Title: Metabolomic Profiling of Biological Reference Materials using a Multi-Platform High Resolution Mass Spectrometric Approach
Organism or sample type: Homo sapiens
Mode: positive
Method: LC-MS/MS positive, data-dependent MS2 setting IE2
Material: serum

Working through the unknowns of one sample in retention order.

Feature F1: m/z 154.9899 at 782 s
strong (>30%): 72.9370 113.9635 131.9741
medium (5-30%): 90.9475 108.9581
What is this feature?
Likely inorganic or metal-containing ion.

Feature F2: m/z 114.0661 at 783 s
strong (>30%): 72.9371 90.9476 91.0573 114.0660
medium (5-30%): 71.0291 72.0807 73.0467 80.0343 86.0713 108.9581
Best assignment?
Ion formula probably C4H8N3O+. The call may need more than this one scan. Much of the strong signal is not assigned to this ion.

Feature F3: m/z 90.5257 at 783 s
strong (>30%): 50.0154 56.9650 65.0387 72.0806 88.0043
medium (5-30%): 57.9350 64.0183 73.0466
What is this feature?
No formula scored well. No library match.

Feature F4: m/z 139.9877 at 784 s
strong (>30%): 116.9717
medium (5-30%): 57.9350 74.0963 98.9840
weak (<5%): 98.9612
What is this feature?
Likely inorganic or metal-containing ion.

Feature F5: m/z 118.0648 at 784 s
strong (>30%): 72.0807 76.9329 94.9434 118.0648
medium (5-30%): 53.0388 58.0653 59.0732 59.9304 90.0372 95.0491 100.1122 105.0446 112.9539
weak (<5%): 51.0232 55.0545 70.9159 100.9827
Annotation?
Composition C8H8N+; not identified further.

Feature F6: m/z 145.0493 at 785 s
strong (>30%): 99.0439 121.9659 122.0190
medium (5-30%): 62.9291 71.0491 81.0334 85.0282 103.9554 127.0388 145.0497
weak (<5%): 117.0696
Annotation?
Composition C6H9O4+; not identified further.

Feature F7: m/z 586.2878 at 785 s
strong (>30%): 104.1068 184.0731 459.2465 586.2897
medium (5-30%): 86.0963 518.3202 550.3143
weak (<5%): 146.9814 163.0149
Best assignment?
Fragments with one fitting formula: 104.1068 C5H14NO+, 86.0963 C5H12N+. No formula scored well. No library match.

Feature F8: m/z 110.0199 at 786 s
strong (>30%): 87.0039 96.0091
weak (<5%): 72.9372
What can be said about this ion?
Reads as magnesium adduct ion (MgC2H4N3O+).

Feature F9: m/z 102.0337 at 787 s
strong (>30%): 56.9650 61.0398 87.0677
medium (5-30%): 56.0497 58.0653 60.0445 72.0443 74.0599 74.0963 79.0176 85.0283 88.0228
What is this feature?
No formula scored well. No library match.

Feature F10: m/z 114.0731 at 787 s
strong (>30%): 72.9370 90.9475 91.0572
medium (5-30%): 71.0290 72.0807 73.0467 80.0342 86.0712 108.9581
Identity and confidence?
No formula scored well. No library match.

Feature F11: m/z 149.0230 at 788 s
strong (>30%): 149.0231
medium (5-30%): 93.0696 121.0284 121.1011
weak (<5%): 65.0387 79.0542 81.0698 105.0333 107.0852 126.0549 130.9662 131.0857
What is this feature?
Composition C8H5O3+; not identified further.

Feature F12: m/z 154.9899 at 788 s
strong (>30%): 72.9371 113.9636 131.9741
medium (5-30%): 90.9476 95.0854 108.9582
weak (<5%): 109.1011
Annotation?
Likely inorganic or metal-containing ion.

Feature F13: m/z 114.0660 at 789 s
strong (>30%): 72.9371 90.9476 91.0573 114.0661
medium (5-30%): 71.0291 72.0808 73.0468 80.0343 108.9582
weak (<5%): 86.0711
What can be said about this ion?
Ion formula probably C4H8N3O+. The call may need more than this one scan. Much of the strong signal is not assigned to this ion.

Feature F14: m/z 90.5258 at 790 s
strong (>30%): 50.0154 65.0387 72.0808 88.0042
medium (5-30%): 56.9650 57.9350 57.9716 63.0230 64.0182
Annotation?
No formula scored well. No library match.

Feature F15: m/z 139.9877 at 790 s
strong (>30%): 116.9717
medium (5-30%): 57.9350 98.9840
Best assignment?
Likely inorganic or metal-containing ion.

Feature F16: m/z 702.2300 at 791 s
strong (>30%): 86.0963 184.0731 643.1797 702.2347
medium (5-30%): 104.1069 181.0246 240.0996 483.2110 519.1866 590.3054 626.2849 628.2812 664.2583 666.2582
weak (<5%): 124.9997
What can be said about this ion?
Fragments with one fitting formula: 104.1069 C5H14NO+, 86.0963 C5H12N+. No formula scored well. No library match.
